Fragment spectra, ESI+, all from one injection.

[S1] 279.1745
Tall, above 50% of base peak at m/z 133.065 [C9H9O+].
Medium, 15-50% at m/z 204.794.
Short, below 15% at m/z 279.173 [C20H23O+ precursor]	261.807	258.260	251.985	249.843	244.039	204.880	183.054	149.023	144.070	136.858	84.022.
Call: The ion is C20H23O+. A better scan would help confirm this. Confidence 0.97. tR 21.8 min.

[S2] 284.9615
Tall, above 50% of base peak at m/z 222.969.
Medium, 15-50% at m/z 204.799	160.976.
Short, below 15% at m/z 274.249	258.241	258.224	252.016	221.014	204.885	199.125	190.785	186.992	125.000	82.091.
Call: [M+H]+ of C6H12Cl3O4P; best candidate, uncertain: Tris(2-chloroethyl) phosphate, O=P(OCCCl)(OCCCl)OCCCl. A better scan would help confirm this. Confidence 0.66. tR 20.3 min.
Possible structures for C6H12Cl3O4P [M+H]+ (probability): Tris(2-chloroethyl) phosphate, O=P(OCCCl)(OCCCl)OCCCl: 0.66 | not listed: 0.34

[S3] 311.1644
Tall, above 50% of base peak at m/z 161.096 [C11H13O+].
Medium, 15-50% at m/z 311.163 [C20H23O3+ precursor]	284.066	255.102 [C16H15O3+ (loss of C4H8)]	204.792	177.055 [C10H9O3+]	135.044 [C8H7O2+].
Short, below 15% at m/z 274.226	258.296	258.168	204.876	204.810	204.782	199.087.
Call: [M+H]+ of C20H22O3; best candidate, uncertain: Avobenzone, COc1ccc(C(=O)CC(=O)c2ccc(C(C)(C)C)cc2)cc1. Likely class: Linear 1,3-diarylpropanoids. Confidence 0.58. tR 22.0 min.
Possible structures for C20H22O3 [M+H]+ (probability): Avobenzone, COc1ccc(C(=O)CC(=O)c2ccc(C(C)(C)C)cc2)cc1: 0.58 | COc1ccc(C(O)=CC(=O)c2ccc(C(C)(C)C)cc2)cc1: 0.03 | not listed: 0.39

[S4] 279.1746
Tall, above 50% of base peak at m/z 204.787	133.065 [C9H9O+].
Medium, 15-50% at m/z 149.023.
Short, below 15% at m/z 279.174 [C20H23O+ precursor]	258.170	251.958	251.121	223.227	213.173	204.872	172.848	136.905	123.156	115.988.
Call: The ion is C20H23O+. A better scan would help confirm this. Confidence 0.97. tR 22.0 min.

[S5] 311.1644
Tall, above 50% of base peak at m/z 161.096 [C11H13O+].
Medium, 15-50% at m/z 311.164 [C20H23O3+ precursor]	284.066	255.101 [C16H15O3+ (loss of C4H8)]	204.792	177.055 [C10H9O3+]	135.044 [C8H7O2+].
Short, below 15% at m/z 258.229	251.968	204.783	203.107 [C13H15O2+]	200.027	140.901	111.047.
Call: [M+H]+ of C20H22O3; best candidate, uncertain: Avobenzone, COc1ccc(C(=O)CC(=O)c2ccc(C(C)(C)C)cc2)cc1. Confidence 0.58. tR 22.0 min.
Possible structures for C20H22O3 [M+H]+ (probability): Avobenzone, COc1ccc(C(=O)CC(=O)c2ccc(C(C)(C)C)cc2)cc1: 0.58 | not listed: 0.42

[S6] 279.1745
Tall, above 50% of base peak at m/z 133.065 [C9H9O+].
Medium, 15-50% at m/z 204.796	149.024.
Short, below 15% at m/z 279.174 [C20H23O+ precursor]	258.201	258.189	251.970	249.851	204.881	153.117	131.900	125.835	109.118	97.016.
Call: The ion is C20H23O+. A better scan would help confirm this. Confidence 0.97. tR 21.9 min.

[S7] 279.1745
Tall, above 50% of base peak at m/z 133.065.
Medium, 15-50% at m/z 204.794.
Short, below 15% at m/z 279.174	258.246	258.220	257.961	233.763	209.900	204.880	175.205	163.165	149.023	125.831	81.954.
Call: Tentative formulas, best first: C20H23O+ (score 0.16, explains 27%). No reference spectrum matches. tR 21.8 min.

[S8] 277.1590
Tall, above 50% of base peak at m/z 131.049 [C9H7O+].
Medium, 15-50% at m/z 277.157 [C20H21O+ precursor]	204.803	133.065 [C9H9O+].
Short, below 15% at m/z 258.307	258.241	204.888	160.796	157.126	131.146	118.936	116.090	97.914	85.077.
Call: Ion formula probably C20H21O+. A better scan would help confirm this. Confidence 0.71. tR 20.7 min.

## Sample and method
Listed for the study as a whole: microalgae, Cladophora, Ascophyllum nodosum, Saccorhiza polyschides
Acquired on: LTQ Orbitrap
Run details: strain: CCAP 941-6; material: microalgal culture extract; extract: ethyl acetate
Project: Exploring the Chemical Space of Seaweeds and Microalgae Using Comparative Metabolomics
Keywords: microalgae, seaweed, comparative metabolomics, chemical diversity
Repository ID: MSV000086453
